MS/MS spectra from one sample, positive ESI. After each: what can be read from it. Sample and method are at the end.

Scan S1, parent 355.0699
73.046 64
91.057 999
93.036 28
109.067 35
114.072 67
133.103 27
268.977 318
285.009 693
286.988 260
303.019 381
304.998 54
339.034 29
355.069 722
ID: Reads as siloxane background ion. This scan alone may not settle the call. Eluted at 0.2 min.

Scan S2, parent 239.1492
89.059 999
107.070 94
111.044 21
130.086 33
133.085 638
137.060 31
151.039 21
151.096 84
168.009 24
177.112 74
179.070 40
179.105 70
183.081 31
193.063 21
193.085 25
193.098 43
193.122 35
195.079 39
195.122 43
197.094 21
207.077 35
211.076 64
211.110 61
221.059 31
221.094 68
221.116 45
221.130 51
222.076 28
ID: Tentative formulas, best first: C10H23O6+, score 0.64. The first would be C10H22O6 as [M+H]+. Assuming C10H23O6+: main product ions: 133.085 C6H13O3+, 89.059 C4H9O2+. Eluted at 0.7 min.

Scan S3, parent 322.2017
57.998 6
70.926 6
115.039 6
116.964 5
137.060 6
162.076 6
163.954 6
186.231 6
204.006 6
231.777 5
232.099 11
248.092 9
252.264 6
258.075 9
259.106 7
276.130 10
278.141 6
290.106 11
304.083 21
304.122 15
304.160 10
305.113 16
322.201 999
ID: Best ion formula, uncertain: C18H28NO4+. This scan alone may not settle the call. Eluted at 0.7 min.

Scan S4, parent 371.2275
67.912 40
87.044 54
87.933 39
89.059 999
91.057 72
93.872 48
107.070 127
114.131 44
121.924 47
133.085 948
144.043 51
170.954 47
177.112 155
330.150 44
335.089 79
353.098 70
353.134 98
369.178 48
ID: [M+H]+ of C16H34O9; best candidate, uncertain: Octaethylene glycol, OCCOCCOCCOCCOCCOCCOCCOCCO. This scan alone may not settle the call. Eluted at 0.8 min.
Ranked candidates for C16H34O9 [M+H]+: Octaethylene glycol, OCCOCCOCCOCCOCCOCCOCCOCCO: 0.70; something else: 0.30

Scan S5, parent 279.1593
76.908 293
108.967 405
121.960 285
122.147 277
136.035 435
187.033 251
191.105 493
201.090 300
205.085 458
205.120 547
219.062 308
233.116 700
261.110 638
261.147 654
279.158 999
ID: Mass differences fit H2O to 261.147, C2H6O to 233.116. Assigned ions: 261.147 C16H21O3+, 233.116 C14H17O3+. C16H23O4+; most likely C16H22O4 as [M+H]+. No structure assigned. Eluted at 0.1 min.

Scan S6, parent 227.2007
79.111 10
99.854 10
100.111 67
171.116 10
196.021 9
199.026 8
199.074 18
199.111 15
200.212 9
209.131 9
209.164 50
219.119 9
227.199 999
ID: Unknown. Eluted at 0.5 min.

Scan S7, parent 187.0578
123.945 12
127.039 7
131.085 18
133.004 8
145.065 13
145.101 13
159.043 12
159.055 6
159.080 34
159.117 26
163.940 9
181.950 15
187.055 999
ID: Reads as inorganic or metal-containing ion. This scan alone may not settle the call. Eluted at 0.9 min.

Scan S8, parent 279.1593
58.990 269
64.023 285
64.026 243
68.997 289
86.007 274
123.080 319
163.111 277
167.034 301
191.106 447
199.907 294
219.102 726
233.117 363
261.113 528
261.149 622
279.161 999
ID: Mass differences fit H2O to 261.149, C2H6O to 233.117. Fragment formulas: 233.117 C14H17O3+, 191.106 C12H15O2+, 163.111 C11H15O+, 123.080 C8H11O+, 68.997 C3HO2+. Best ion formula, uncertain: C16H23O4+. Eluted at 0.5 min.

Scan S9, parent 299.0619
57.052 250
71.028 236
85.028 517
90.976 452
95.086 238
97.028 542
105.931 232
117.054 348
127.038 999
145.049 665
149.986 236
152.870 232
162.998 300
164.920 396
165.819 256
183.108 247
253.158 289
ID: Reads as inorganic or metal-containing ion. This scan alone may not settle the call. Eluted at 0.6 min.

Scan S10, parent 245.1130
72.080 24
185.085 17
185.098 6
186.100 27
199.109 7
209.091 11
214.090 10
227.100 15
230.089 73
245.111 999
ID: Mass differences fit 2 H2O to 209.091. [M+H]+ of C10H16N2O5, probably Palythine, COC1=C(NCC(=O)O)CC(O)(CO)CC1=N. Eluted at 0.6 min.
Ranked candidates for C10H16N2O5 [M+H]+: Palythine, COC1=C(NCC(=O)O)CC(O)(CO)CC1=N: 0.74; something else: 0.26

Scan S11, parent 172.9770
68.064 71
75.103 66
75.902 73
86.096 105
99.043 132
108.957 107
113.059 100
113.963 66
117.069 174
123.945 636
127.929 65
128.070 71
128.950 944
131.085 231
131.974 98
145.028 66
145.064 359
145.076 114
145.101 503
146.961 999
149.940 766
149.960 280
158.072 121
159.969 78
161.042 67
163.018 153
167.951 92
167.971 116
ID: Probably not a sample metabolite as such: iron adduct ion, FeC5H6N2Na+. Eluted at 0.8 min.

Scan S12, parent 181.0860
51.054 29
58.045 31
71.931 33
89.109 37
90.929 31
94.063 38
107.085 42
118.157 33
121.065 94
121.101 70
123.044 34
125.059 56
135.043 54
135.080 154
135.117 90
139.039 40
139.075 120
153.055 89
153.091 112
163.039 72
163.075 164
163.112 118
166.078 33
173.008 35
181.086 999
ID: Mass differences fit H2O to 163.075, CO to 153.091, C2H2O to 139.075, CH2O2 to 135.080. Fragment formulas: 163.075 C10H11O2+, 153.091 C9H13O2+, 139.075 C8H11O2+, 135.080 C9H11O+. C10H13O3+; most likely C10H12O3 as [M+H]+. No structure assigned. Eluted at 0.4 min.
Ranked candidates for C10H12O3 [M+H]+: COc1ccc(CCC(=O)O)cc1: 0.11; something else: 0.89

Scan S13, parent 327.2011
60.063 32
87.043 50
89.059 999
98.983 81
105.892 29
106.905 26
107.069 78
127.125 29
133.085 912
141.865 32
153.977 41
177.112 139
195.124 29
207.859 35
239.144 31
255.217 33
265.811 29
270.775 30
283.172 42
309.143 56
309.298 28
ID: Fragment formulas: 177.112 C8H17O4+, 133.085 C6H13O3+, 89.059 C4H9O2+. [M+H]+ of C14H30O8; probably heptaethylene glycol, OCCOCCOCCOCCOCCOCCOCCO or a near isomer. Eluted at 0.8 min.
Ranked candidates for C14H30O8 [M+H]+: heptaethylene glycol, OCCOCCOCCOCCOCCOCCOCCO: 0.42; something else: 0.58

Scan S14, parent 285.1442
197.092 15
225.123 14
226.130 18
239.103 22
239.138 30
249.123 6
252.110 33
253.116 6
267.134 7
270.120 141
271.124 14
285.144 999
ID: Mass differences fit CH2O2 to 239.138. Main product ions: 239.138 C12H19N2O3+, 239.103 C11H15N2O4+, 225.123 C11H17N2O3+, 197.092 C9H13N2O3+. [M+H]+ of C13H20N2O5, probably Palythene, CC=CNC1=C(OC)C(=NCC(=O)O)CC(O)(CO)C1. Eluted at 0.8 min.
Ranked candidates for C13H20N2O5 [M+H]+: Palythene, CC=CNC1=C(OC)C(=NCC(=O)O)CC(O)(CO)C1: 0.74; something else: 0.26

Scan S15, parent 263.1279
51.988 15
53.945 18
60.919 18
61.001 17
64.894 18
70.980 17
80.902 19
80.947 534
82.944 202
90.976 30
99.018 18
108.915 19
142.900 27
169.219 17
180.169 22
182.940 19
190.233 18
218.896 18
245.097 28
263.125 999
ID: Composition C15H19O4+; not identified further. This scan alone may not settle the call. Eluted at 0.6 min.

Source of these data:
Source given for the study: environmental samples
Mass spectrometer: LTQ Orbitrap Elite
Sample: extract: PPL solid-phase extraction; setting: surf zone; site: Imperial Beach; method: LC-MS/MS positive mode, LTQ Orbitrap Elite; latitude and longitude as deposited: 32.58 N, 117.13 W; material: seawater or river water
Dataset: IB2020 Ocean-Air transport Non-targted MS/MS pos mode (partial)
